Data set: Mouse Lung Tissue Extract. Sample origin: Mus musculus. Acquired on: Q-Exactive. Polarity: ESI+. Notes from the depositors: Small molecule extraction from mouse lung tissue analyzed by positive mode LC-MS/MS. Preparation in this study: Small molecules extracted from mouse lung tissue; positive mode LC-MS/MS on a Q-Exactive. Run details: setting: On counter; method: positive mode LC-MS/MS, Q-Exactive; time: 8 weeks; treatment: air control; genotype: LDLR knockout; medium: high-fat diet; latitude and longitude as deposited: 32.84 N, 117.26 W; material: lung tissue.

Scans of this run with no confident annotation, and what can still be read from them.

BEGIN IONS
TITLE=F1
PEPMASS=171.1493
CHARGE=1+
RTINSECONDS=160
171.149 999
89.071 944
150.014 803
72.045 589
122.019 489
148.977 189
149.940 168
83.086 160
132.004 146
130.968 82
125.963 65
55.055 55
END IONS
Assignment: The ion is C9H19N2O+. A better scan would help confirm this.

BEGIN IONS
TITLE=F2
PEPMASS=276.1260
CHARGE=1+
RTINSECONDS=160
109.101 999 C8H13+
122.027 996 C3H8NO2S+
95.085 736 C7H11+
155.107 543 C9H15O2+
231.112 535
120.011 431 C3H6NO2S+
137.096 366 C9H13O+
276.126 344 C12H22NO4S+ (precursor)
159.092 337
130.065 333 C9H8N+
188.071 296
88.040 199 C3H6NO2+
261.137 166
67.055 156 C5H7+
258.119 85
74.007 82 C2H4NS+
119.087 81 C9H11+
76.022 81 C2H6NS+
213.925 74
230.124 71
69.034 67 C4H5O+
132.082 65 C9H10N+
84.045 64 C4H6NO+
93.070 63 C7H9+
110.105 59
232.119 55
155.072 53
216.107 53 C10H18NO2S+ loss of C2H4O2
187.089 48
105.002 41 C3H5O2S+
190.966 40
END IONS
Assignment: Tentative composition C12H22NO4S+. Class: Carboxylic acids and derivatives.

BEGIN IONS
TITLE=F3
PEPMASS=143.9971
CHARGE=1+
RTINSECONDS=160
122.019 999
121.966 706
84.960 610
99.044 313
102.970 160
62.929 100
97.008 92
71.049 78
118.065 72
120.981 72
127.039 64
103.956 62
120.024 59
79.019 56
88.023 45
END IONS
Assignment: Low-mass fragments fit 79.019 C5H3O+.
